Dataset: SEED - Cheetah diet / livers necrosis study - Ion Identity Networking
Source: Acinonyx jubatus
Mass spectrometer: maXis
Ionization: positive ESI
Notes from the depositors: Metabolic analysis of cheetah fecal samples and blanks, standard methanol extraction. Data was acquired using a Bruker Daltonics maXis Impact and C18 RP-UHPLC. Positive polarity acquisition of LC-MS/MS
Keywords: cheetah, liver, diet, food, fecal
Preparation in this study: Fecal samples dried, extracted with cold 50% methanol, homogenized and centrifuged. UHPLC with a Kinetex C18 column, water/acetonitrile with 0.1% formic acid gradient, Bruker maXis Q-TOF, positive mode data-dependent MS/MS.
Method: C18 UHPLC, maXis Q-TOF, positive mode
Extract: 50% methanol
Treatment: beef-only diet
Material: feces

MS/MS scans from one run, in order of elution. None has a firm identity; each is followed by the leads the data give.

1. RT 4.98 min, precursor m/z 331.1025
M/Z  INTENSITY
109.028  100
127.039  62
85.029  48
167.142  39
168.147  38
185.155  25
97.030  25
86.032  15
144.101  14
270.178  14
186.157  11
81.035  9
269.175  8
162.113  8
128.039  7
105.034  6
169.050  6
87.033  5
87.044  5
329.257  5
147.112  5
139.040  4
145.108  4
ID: Ion formula C14H19O9+; adduct and structure open. Likely class: Carboxylic acids and derivatives. This scan alone may not settle the call.
Peaks:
  81.035: C5H5O+
  85.029: C4H5O2+
  87.044: C4H7O2+
  105.034: C7H5O+
  109.028: C6H5O2+
  127.039: C6H7O3+
  139.040: C7H7O3+
  169.050: C8H9O4+
Chance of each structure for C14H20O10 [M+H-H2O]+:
  CC(=O)OCC1OC(O)C(OC(C)=O)C(OC(C)=O)C1OC(C)=O (0.16)
  other (0.84)

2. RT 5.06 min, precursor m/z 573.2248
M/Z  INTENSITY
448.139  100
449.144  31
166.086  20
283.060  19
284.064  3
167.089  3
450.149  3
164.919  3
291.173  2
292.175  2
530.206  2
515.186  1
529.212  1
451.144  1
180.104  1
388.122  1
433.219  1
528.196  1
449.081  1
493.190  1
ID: Formula: undetermined. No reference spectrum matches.

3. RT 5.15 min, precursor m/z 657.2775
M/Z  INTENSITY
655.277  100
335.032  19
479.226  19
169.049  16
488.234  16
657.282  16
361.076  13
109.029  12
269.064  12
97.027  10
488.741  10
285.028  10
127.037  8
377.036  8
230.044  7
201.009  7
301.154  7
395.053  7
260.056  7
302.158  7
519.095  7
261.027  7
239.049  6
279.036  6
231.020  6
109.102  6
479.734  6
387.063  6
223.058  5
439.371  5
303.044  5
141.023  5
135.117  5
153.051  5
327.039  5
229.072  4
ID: Small ions: 109.102 C8H13+, 109.029 C6H5O2+. Formula: undetermined. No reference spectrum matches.
